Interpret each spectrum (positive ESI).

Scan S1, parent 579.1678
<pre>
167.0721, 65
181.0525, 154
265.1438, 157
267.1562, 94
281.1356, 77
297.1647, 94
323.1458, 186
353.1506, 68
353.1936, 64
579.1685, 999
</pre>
Not annotated. Retention time: 142 s.

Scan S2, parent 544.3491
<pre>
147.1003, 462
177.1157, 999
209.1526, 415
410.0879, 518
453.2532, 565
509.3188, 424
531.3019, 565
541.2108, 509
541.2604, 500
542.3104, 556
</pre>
Ion formula probably C28H50NO9+. This scan alone may not settle the call. Retention time: 230 s.

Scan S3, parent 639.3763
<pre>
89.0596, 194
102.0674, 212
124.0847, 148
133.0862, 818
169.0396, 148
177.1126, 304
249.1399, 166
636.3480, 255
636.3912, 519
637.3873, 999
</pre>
Fragments with one fitting formula: 133.0862 C6H13O3+, 89.0596 C4H9O2+. Often a marker: 133.0862 (polyethylene glycol unit), 89.0596 (polyethylene glycol unit); isomers are possible. Retention time: 244 s.

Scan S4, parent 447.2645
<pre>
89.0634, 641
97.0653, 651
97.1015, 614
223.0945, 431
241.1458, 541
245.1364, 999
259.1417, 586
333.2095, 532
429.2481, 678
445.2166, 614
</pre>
Fragments with one fitting formula: 97.1015 C7H13+, 97.0653 C6H9O+. Retention time: 265 s.

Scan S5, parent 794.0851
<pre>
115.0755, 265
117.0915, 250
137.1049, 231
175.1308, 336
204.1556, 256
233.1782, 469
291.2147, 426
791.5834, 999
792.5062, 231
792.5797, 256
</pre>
Fragments with one fitting formula: 117.0915 C6H13O2+, 115.0755 C6H11O2+. Retention time: 511 s.
